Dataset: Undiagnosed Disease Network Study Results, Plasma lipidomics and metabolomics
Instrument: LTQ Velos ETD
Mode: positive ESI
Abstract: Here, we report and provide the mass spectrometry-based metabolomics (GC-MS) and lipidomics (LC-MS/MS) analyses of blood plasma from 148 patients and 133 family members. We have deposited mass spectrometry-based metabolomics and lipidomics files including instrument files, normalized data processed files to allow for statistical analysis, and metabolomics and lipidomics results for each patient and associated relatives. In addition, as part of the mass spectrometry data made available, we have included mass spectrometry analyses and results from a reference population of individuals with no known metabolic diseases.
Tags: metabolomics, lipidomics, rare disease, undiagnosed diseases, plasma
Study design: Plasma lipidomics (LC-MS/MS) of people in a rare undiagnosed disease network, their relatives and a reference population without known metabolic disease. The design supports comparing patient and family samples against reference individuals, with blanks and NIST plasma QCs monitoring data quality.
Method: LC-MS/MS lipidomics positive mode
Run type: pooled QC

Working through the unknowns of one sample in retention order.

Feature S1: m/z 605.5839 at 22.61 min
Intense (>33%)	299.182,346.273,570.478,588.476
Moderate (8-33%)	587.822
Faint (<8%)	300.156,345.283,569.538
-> Reads as inorganic or metal-containing ion. A better scan would help confirm this. (p = 0.78)

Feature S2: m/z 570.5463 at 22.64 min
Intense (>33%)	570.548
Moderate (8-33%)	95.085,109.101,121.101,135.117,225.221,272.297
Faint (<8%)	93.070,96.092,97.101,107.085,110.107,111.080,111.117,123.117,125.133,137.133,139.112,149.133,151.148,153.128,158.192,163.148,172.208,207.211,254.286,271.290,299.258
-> Tentative composition C35H72NO4+. A better scan would help confirm this. (p = 0.72).
Peak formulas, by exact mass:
- 570.548: C35H72NO4+ (precursor)
- 299.258: C18H35O3+
- 225.221: C15H29O+
- 207.211: C15H27+
- 163.148: C12H19+
- 153.128: C10H17O+
- 151.148: C11H19+
- 149.133: C11H17+
- 139.112: C9H15O+
- 137.133: C10H17+
- 135.117: C10H15+
- 125.133: C9H17+
- 123.117: C9H15+
- 121.101: C9H13+
- 111.117: C8H15+
- 111.080: C7H11O+
- 109.101: C8H13+
- 107.085: C8H11+
- 97.101: C7H13+
- 95.085: C7H11+
- 93.070: C7H9+

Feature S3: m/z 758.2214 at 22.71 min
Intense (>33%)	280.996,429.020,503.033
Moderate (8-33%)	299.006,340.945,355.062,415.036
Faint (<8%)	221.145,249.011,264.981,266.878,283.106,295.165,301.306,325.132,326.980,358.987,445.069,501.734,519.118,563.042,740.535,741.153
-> Reads as siloxane background ion. A better scan would help confirm this. (p = 0.93)

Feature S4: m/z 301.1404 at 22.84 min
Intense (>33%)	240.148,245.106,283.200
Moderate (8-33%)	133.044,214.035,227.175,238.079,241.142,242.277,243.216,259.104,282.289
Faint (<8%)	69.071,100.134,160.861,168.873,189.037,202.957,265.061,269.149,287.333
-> Tentative composition C16H22NaO4+. A better scan would help confirm this.

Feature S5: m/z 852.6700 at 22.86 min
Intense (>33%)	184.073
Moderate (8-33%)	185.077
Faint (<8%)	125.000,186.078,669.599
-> Probably PC O-42:5, C50H92NO7P, as [M+H]+. The selected precursor is its M+2 isotope peak. (p = 0.72)

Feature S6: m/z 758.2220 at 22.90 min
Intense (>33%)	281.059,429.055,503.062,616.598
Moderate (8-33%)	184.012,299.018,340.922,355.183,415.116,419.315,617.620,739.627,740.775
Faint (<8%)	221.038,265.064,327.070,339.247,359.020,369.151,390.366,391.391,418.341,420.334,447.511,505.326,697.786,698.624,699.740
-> Reads as siloxane background ion. A better scan would help confirm this. (p = 0.93)

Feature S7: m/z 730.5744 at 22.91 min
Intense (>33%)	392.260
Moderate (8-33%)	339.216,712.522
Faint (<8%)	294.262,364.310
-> The ion is C41H81NO7P+. A better scan would help confirm this.

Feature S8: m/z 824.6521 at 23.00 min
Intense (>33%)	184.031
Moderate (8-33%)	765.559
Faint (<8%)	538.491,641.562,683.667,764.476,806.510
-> Ion C48H91NO7P+, likely [M+H]+ of C48H90NO7P; structure open. Likely class: Glycerophospholipids. A better scan would help confirm this. (p = 0.79)
